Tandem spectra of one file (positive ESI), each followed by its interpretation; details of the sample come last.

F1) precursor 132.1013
mz:132.1011, intensity:100, ann:C6H14NO2+ (precursor)
mz:86.0966, intensity:66, ann:C5H12N+
mz:113.9643, intensity:11
mz:111.0196, intensity:11
mz:120.0288, intensity:7
Annotation: Tentatively Leucine, CC(C)CC(N)C(=O)O or a related isomer (C6H13NO2, [M+H]+). Likely class: Carboxylic acids and derivatives. Observed at 4.5 min.
Chance of each structure for C6H13NO2 [M+H]+: Leucine, CC(C)CC(N)C(=O)O: 55%; Isoleucine, CCC(C)C(N)C(=O)O: 6%; not listed: 39%

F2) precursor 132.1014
mz:86.0970, intensity:100, ann:C5H12N+
mz:132.1014, intensity:84, ann:C6H14NO2+ (precursor)
mz:113.9624, intensity:16
mz:90.9035, intensity:9
mz:110.0223, intensity:7
mz:126.9971, intensity:5
mz:92.9087, intensity:4
mz:87.1011, intensity:3
Annotation: Tentatively Leucine, CC(C)CC(N)C(=O)O or a related isomer (C6H13NO2, [M+H]+). Likely class: Carboxylic acids and derivatives. Observed at 4.6 min.
Chance of each structure for C6H13NO2 [M+H]+: Leucine, CC(C)CC(N)C(=O)O: 59%; Isoleucine, CCC(C)C(N)C(=O)O: 6%; not listed: 35%

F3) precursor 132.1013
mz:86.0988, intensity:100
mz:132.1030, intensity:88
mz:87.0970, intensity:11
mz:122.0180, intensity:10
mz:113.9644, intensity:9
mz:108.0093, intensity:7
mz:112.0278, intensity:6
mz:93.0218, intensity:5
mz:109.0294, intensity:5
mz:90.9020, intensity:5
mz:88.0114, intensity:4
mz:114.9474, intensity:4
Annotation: Composition C6H14NO2+; not identified further. This scan alone may not settle the call. Observed at 4.6 min.

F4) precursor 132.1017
mz:132.1034, intensity:100, ann:C6H14NO2+ (precursor)
mz:86.0976, intensity:88, ann:C5H12N+
mz:113.9636, intensity:11
mz:112.0301, intensity:7
mz:129.0297, intensity:6
mz:110.0232, intensity:6
mz:121.0342, intensity:5
mz:122.0307, intensity:4
Annotation: Ion C6H14NO2+, likely [M+H]+ of C6H13NO2; structure open. Likely class: Carboxylic acids and derivatives. This scan alone may not settle the call. Observed at 4.6 min.

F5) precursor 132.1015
mz:86.0980, intensity:100, ann:C5H12N+
mz:132.1019, intensity:54, ann:C6H14NO2+ (precursor)
mz:87.0985, intensity:13
mz:113.9647, intensity:6
mz:126.9971, intensity:4
mz:108.9147, intensity:4
Annotation: Tentatively Leucine, CC(C)CC(N)C(=O)O or a related isomer (C6H13NO2, [M+H]+). Likely class: Carboxylic acids and derivatives. Observed at 4.6 min.
Chance of each structure for C6H13NO2 [M+H]+: Leucine, CC(C)CC(N)C(=O)O: 61%; Isoleucine, CCC(C)C(N)C(=O)O: 7%; not listed: 32%

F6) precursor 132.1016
mz:132.1023, intensity:100, ann:C6H14NO2+ (precursor)
mz:86.0972, intensity:56, ann:C5H12N+
mz:87.0984, intensity:14
mz:113.9635, intensity:8
mz:113.0364, intensity:8
mz:80.9954, intensity:7
mz:121.9604, intensity:6
mz:122.0213, intensity:4
Annotation: Tentatively Leucine, CC(C)CC(N)C(=O)O or a related isomer (C6H13NO2, [M+H]+). Likely class: Carboxylic acids and derivatives. This scan alone may not settle the call. Observed at 4.7 min.
Chance of each structure for C6H13NO2 [M+H]+: Leucine, CC(C)CC(N)C(=O)O: 56%; Isoleucine, CCC(C)C(N)C(=O)O: 8%; not listed: 36%

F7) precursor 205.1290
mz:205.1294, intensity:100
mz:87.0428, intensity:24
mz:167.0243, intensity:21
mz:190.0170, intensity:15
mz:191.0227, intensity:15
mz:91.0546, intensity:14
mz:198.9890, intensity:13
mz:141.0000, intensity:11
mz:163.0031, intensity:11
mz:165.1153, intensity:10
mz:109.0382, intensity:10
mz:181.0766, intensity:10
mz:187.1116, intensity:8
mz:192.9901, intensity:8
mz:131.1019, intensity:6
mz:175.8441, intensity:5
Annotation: Best ion formula, uncertain: C10H18N2NaO+. Another ion of the same compound would help confirm this. Observed at 4.7 min.

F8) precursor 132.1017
mz:132.1020, intensity:100, ann:C6H14NO2+ (precursor)
mz:86.0977, intensity:86, ann:C5H12N+
mz:112.0304, intensity:12
mz:87.1040, intensity:9
mz:84.0150, intensity:5
mz:74.9265, intensity:4
mz:121.0312, intensity:4
Annotation: Tentatively Leucine, CC(C)CC(N)C(=O)O or a related isomer (C6H13NO2, [M+H]+). Likely class: Carboxylic acids and derivatives. Observed at 4.7 min.
Chance of each structure for C6H13NO2 [M+H]+: Leucine, CC(C)CC(N)C(=O)O: 60%; Isoleucine, CCC(C)C(N)C(=O)O: 7%; not listed: 33%

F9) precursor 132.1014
mz:86.0976, intensity:100, ann:C5H12N+
mz:132.1008, intensity:72, ann:C6H14NO2+ (precursor)
mz:120.0264, intensity:10
mz:113.9703, intensity:7
mz:122.0315, intensity:7
mz:87.1029, intensity:7
mz:90.0562, intensity:4, ann:C3H8NO2+
mz:99.0049, intensity:4
Annotation: Tentatively Leucine, CC(C)CC(N)C(=O)O or a related isomer (C6H13NO2, [M+H]+). Likely class: Carboxylic acids and derivatives. Observed at 4.7 min.
Chance of each structure for C6H13NO2 [M+H]+: Leucine, CC(C)CC(N)C(=O)O: 59%; Isoleucine, CCC(C)C(N)C(=O)O: 9%; not listed: 32%

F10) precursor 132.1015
mz:86.0977, intensity:100, ann:C5H12N+
mz:132.1005, intensity:93, ann:C6H14NO2+ (precursor)
mz:113.9615, intensity:17
mz:119.0357, intensity:11
mz:93.0236, intensity:7
mz:99.0059, intensity:7
mz:114.0520, intensity:6
mz:120.0252, intensity:6
mz:122.0168, intensity:5
mz:87.0311, intensity:3
Annotation: Tentatively Leucine, CC(C)CC(N)C(=O)O or a related isomer (C6H13NO2, [M+H]+). Likely class: Carboxylic acids and derivatives. This scan alone may not settle the call. Observed at 4.8 min.
Chance of each structure for C6H13NO2 [M+H]+: Leucine, CC(C)CC(N)C(=O)O: 56%; Isoleucine, CCC(C)C(N)C(=O)O: 6%; not listed: 38%

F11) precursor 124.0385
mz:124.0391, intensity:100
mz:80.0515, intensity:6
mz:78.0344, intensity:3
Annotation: Composition C6H6NO2+; not identified further. This scan alone may not settle the call. Observed at 4.8 min.

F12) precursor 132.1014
mz:132.1019, intensity:100, ann:C6H14NO2+ (precursor)
mz:86.0970, intensity:92, ann:C5H12N+
mz:112.0275, intensity:20
mz:87.0989, intensity:11
mz:128.0187, intensity:8
mz:119.0218, intensity:7
mz:121.0336, intensity:7
mz:121.9890, intensity:5
mz:130.0331, intensity:5
Annotation: Ion C6H14NO2+, likely [M+H]+ of C6H13NO2; structure open. Likely class: Carboxylic acids and derivatives. This scan alone may not settle the call. Observed at 4.8 min.
Chance of each structure for C6H13NO2 [M+H]+: Leucine, CC(C)CC(N)C(=O)O: 31%; not listed: 69%

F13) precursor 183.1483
mz:156.1366, intensity:100, ann:C9H18NO+
mz:183.1489, intensity:59, ann:C10H19N2O+ (precursor)
mz:159.9722, intensity:24
mz:93.0216, intensity:15
mz:176.9848, intensity:15
mz:141.9593, intensity:14
mz:179.9966, intensity:12
mz:169.0163, intensity:10
mz:113.9649, intensity:9
mz:163.9873, intensity:9
mz:177.9858, intensity:8
mz:161.0121, intensity:8
mz:84.9590, intensity:6
mz:128.9824, intensity:6
mz:171.0184, intensity:6
mz:155.9693, intensity:6
mz:157.1391, intensity:6
Annotation: Ion C10H19N2O+, likely [M+H]+ of C10H18N2O; structure open. This scan alone may not settle the call. Observed at 4.9 min.

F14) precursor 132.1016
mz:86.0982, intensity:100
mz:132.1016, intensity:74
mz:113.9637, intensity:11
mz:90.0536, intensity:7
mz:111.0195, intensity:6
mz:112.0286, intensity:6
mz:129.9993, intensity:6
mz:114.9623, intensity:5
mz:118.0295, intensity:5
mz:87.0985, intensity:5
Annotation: Composition C6H14NO2+; not identified further. This scan alone may not settle the call. Observed at 4.9 min.

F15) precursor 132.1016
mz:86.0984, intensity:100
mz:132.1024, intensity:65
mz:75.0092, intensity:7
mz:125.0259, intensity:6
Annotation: Composition C6H14NO2+; not identified further. Observed at 4.9 min.

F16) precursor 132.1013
mz:132.1022, intensity:100, ann:C6H14NO2+ (precursor)
mz:86.0978, intensity:99, ann:C5H12N+
mz:87.1011, intensity:21
mz:111.0205, intensity:9
mz:126.9984, intensity:8
Annotation: Tentatively Leucine, CC(C)CC(N)C(=O)O or a related isomer (C6H13NO2, [M+H]+). Likely class: Carboxylic acids and derivatives. Observed at 5.0 min.
Chance of each structure for C6H13NO2 [M+H]+: Leucine, CC(C)CC(N)C(=O)O: 64%; Isoleucine, CCC(C)C(N)C(=O)O: 6%; not listed: 30%

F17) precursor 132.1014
mz:132.1019, intensity:100, ann:C6H14NO2+ (precursor)
mz:86.0968, intensity:87, ann:C5H12N+
mz:87.1034, intensity:13
mz:90.9512, intensity:7
Annotation: Tentatively Leucine, CC(C)CC(N)C(=O)O or a related isomer (C6H13NO2, [M+H]+). Likely class: Carboxylic acids and derivatives. Observed at 5.0 min.
Chance of each structure for C6H13NO2 [M+H]+: Leucine, CC(C)CC(N)C(=O)O: 60%; Isoleucine, CCC(C)C(N)C(=O)O: 9%; not listed: 31%

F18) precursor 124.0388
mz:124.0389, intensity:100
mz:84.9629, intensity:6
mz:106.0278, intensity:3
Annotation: Composition C6H6NO2+; not identified further. This scan alone may not settle the call. Observed at 5.1 min.

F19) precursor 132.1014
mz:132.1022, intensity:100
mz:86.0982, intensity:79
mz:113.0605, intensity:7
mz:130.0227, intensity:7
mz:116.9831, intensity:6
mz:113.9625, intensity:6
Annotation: Best ion formula, uncertain: C6H14NO2+. Observed at 5.2 min.

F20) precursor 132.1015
mz:86.0973, intensity:100, ann:C5H12N+
mz:132.1018, intensity:94, ann:C6H14NO2+ (precursor)
mz:87.1029, intensity:11
mz:115.9695, intensity:6
mz:113.9612, intensity:5
mz:118.0222, intensity:5
mz:98.9777, intensity:4
mz:114.9643, intensity:3
Annotation: Tentatively Leucine, CC(C)CC(N)C(=O)O or a related isomer (C6H13NO2, [M+H]+). Likely class: Carboxylic acids and derivatives. Observed at 5.2 min.
Chance of each structure for C6H13NO2 [M+H]+: Leucine, CC(C)CC(N)C(=O)O: 59%; Isoleucine, CCC(C)C(N)C(=O)O: 9%; not listed: 32%

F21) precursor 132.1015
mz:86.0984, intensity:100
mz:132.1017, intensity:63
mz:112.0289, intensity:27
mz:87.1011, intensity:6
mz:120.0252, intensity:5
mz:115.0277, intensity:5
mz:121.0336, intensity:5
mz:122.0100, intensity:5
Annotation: Composition C6H14NO2+; not identified further. This scan alone may not settle the call. Observed at 5.2 min.

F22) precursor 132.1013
mz:86.0980, intensity:100, ann:C5H12N+
mz:132.1012, intensity:95, ann:C6H14NO2+ (precursor)
mz:120.0268, intensity:5
Annotation: Tentatively Leucine, CC(C)CC(N)C(=O)O or a related isomer (C6H13NO2, [M+H]+). Likely class: Carboxylic acids and derivatives. Observed at 5.2 min.
Chance of each structure for C6H13NO2 [M+H]+: Leucine, CC(C)CC(N)C(=O)O: 60%; Isoleucine, CCC(C)C(N)C(=O)O: 9%; not listed: 31%

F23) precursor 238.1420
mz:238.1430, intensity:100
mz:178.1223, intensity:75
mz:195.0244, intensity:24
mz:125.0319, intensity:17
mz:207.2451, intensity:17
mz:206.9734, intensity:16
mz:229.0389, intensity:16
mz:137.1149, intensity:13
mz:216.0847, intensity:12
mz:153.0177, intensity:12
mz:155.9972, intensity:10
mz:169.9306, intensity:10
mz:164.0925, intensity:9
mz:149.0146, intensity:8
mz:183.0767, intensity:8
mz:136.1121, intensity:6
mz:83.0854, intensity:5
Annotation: Mass differences fit C2H4O2 to 178.1223. Fragments with one fitting formula: 83.0854 C6H11+. No confident formula. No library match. Observed at 5.2 min.

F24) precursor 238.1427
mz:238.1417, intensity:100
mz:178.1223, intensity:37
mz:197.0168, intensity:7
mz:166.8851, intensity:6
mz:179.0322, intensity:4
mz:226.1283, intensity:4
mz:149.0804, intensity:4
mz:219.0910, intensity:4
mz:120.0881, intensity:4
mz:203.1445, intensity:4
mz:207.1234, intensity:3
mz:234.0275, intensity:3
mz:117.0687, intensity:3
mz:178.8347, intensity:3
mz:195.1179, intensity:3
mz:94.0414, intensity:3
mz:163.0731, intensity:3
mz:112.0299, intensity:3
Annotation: Mass differences fit C2H4O2 to 178.1223. Formula candidates: C13H20NO3+, score 0.15. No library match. Observed at 5.2 min.

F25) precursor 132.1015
mz:86.0979, intensity:100, ann:C5H12N+
mz:132.1025, intensity:88, ann:C6H14NO2+ (precursor)
mz:113.9648, intensity:15
mz:87.0999, intensity:12
mz:110.0221, intensity:10
Annotation: Tentatively Leucine, CC(C)CC(N)C(=O)O or a related isomer (C6H13NO2, [M+H]+). Likely class: Carboxylic acids and derivatives. Observed at 5.3 min.
Chance of each structure for C6H13NO2 [M+H]+: Leucine, CC(C)CC(N)C(=O)O: 61%; Isoleucine, CCC(C)C(N)C(=O)O: 7%; not listed: 32%

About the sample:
Instrument: maXis
Run type: blank
Method: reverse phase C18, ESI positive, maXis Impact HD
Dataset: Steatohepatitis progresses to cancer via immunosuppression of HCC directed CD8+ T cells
